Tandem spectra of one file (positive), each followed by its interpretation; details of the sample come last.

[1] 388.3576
57.071 (24, C4H9+), 71.086 (12, C5H11+), 85.102 (6, C6H13+), 91.055 (3, C7H7+), 104.050 (2), 122.060 (9, C7H8NO+), 133.101 (4, C10H13+), 146.097 (11, C10H12N+), 147.092 (3), 149.096 (2), 164.107 (71, C10H14NO+), 388.358 (100, C26H46NO+ (precursor))
What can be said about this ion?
Likely formula C26H45NO ([M+H]+, ion C26H46NO+). Estimated probability 0.74. Eluted at 6.3 min.

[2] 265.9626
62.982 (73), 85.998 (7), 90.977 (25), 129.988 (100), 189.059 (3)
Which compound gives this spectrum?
Likely inorganic or metal-containing ion. Estimated probability 0.80. Eluted at 6.0 min.

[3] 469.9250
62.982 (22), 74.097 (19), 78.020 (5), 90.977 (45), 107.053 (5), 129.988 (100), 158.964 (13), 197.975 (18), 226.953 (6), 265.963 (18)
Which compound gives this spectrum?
Likely inorganic or metal-containing ion. Estimated probability 0.80. Eluted at 6.3 min.

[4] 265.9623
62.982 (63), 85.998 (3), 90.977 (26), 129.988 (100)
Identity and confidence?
Likely inorganic or metal-containing ion. Estimated probability 0.80. Eluted at 6.1 min.

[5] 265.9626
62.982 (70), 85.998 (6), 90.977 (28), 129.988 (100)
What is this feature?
Likely inorganic or metal-containing ion. Estimated probability 0.80. Eluted at 6.2 min.

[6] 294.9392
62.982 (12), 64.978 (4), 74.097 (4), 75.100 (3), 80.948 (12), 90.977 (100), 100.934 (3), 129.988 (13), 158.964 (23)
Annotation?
Likely inorganic or metal-containing ion. Estimated probability 0.80. Eluted at 6.2 min.

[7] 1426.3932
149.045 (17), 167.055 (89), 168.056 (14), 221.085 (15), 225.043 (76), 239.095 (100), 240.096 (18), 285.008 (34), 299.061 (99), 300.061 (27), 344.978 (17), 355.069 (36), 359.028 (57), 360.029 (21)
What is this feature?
Likely siloxane background ion. Estimated probability 0.95. Eluted at 6.2 min.

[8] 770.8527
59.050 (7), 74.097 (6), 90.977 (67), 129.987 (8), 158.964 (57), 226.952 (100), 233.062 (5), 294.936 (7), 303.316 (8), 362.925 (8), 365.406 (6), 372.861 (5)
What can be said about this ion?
By mass alone: 74.097 C4H12N+, 59.050 C3H7O+. No confident formula. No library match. Eluted at 6.4 min.

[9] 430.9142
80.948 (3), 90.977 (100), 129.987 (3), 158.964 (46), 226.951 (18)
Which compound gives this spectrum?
Reads as salt cluster ion (C6H6O12Na7+). Estimated probability 0.84. Eluted at 6.3 min.

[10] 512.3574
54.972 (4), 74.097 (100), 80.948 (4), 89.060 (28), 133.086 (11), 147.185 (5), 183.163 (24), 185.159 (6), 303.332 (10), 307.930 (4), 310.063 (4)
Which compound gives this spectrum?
By mass alone: 133.086 C6H13O3+, 89.060 C4H9O2+. No confident formula. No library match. Eluted at 6.1 min.

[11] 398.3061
74.097 (5, C4H12N+), 129.988 (4), 130.066 (5, C9H8N+), 158.060 (100, C10H8NO+), 159.068 (29, C10H9NO+•), 236.285 (4), 377.947 (4), 398.303 (19, C26H40NO2+ (precursor))
Annotation?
Tentative composition C26H40NO2+. Estimated probability 0.60. Eluted at 6.1 min.
Possible structures for C26H39NO2 [M+H]+ (probability): CCCCCCCCCCCCCCCC(=O)OCc1ccc2cccnc2c1 (in silico) (5%) | quinolin-4-ylmethyl hexadecanoate, CCCCCCCCCCCCCCCC(=O)OCc1ccnc2ccccc12 (5%) | not listed (90%)

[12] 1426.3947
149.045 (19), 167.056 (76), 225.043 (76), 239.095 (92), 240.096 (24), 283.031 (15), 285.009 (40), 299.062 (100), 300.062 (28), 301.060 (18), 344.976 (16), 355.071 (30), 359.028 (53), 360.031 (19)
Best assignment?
Likely siloxane background ion. Estimated probability 0.95. Eluted at 6.1 min.

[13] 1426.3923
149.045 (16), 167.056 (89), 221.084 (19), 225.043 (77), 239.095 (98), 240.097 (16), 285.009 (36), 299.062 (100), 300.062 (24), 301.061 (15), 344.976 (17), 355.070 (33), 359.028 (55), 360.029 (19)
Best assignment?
Likely siloxane background ion. Estimated probability 0.95. Eluted at 6.4 min.

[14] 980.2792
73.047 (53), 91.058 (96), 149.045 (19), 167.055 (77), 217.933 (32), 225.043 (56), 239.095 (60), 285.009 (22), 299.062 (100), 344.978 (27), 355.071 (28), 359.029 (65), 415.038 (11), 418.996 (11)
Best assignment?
Likely siloxane background ion. Estimated probability 0.95. Eluted at 6.2 min.

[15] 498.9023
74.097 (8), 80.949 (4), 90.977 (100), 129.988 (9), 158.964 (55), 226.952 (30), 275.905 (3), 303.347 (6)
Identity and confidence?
Reads as salt cluster ion (C7H3O10F6Na6+). Estimated probability 0.96. Eluted at 6.2 min.

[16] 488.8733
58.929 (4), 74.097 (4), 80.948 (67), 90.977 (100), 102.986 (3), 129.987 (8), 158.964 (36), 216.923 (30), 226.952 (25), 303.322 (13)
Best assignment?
Likely inorganic or metal-containing ion. Estimated probability 0.80. Eluted at 6.3 min.

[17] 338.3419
57.071 (9, C4H9+), 65.950 (2), 69.070 (2, C5H9+), 71.086 (4, C5H11+), 72.082 (11, C4H10N+), 72.085 (2), 74.097 (2, C4H12N+), 77.050 (2), 85.101 (2, C6H13+), 86.061 (11, C4H8NO+), 97.102 (2, C7H13+), 103.086 (2), 204.873 (2), 338.342 (100, C22H44NO+ (precursor))
What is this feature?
Likely formula C22H43NO ([M+H]+, ion C22H44NO+). Estimated probability 0.78. Eluted at 6.4 min.
Possible structures for C22H43NO [M+H]+ (probability): 2-methyl-N-octadecylprop-2-enamide, C=C(C)C(=O)NCCCCCCCCCCCCCCCCCC (6%) | 2-methyl-N-(16-methylheptadecyl)prop-2-enamide, C=C(C)C(=O)NCCCCCCCCCCCCCCCC(C)C (5%) | not listed (89%)

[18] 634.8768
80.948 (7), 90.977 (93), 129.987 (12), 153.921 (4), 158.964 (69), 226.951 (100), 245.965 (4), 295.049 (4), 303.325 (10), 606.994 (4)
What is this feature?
Likely inorganic or metal-containing ion. Estimated probability 0.80. Eluted at 6.4 min.

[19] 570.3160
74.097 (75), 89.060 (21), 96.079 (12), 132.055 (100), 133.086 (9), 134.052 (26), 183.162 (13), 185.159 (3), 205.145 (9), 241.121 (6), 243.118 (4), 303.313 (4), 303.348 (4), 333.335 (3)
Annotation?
By mass alone: 133.086 C6H13O3+, 89.060 C4H9O2+. No confident formula. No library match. Eluted at 6.0 min.

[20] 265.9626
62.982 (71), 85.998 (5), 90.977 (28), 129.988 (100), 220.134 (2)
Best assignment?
Likely inorganic or metal-containing ion. Estimated probability 0.80. Eluted at 6.3 min.

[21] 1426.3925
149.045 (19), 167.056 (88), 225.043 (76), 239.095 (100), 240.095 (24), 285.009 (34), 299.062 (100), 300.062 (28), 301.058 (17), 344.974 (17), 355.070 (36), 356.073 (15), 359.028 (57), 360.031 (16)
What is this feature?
Likely siloxane background ion. Estimated probability 0.95. Eluted at 6.3 min.

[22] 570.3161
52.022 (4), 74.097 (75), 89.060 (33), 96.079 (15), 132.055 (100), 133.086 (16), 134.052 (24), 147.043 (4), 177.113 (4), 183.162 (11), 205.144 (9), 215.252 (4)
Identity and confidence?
By mass alone: 133.086 C6H13O3+, 89.060 C4H9O2+. No confident formula. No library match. Eluted at 6.0 min.

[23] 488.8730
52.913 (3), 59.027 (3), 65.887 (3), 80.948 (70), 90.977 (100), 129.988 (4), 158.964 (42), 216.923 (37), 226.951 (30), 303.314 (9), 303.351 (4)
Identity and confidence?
Likely inorganic or metal-containing ion. Estimated probability 0.80. Eluted at 6.4 min.

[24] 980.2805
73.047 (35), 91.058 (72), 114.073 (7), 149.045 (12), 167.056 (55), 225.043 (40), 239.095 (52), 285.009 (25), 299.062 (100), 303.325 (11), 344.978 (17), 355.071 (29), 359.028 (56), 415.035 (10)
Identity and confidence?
Likely siloxane background ion. Estimated probability 0.95. Eluted at 6.3 min.

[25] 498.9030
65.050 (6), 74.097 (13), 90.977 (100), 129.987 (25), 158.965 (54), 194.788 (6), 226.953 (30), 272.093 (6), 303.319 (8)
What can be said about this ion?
Reads as salt cluster ion (C7H3O10F6Na6+). Estimated probability 0.96. Eluted at 6.2 min.

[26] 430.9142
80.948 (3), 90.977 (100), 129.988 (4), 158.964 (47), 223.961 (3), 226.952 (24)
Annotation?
Reads as salt cluster ion (C6H6O12Na7+). Estimated probability 0.84. Eluted at 6.2 min.

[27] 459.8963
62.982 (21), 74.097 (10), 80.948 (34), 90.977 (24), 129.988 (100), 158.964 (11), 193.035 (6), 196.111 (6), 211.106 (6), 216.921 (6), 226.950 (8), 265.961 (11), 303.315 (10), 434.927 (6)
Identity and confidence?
Likely inorganic or metal-containing ion. Estimated probability 0.80. Eluted at 6.3 min.

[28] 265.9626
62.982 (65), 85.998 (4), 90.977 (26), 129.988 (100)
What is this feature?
Likely inorganic or metal-containing ion. Estimated probability 0.80. Eluted at 6.4 min.

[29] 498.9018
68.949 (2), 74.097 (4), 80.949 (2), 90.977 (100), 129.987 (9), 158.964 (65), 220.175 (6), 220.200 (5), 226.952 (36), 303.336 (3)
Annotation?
Reads as salt cluster ion (C7H3O10F6Na6+). Estimated probability 0.96. Eluted at 6.3 min.

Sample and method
Sample origin: Bacillus subtilis
Sample metadata: treatment: sulfamethoxazole
Data set: ChemProp2-Xenobiotic Metabolism
Tags: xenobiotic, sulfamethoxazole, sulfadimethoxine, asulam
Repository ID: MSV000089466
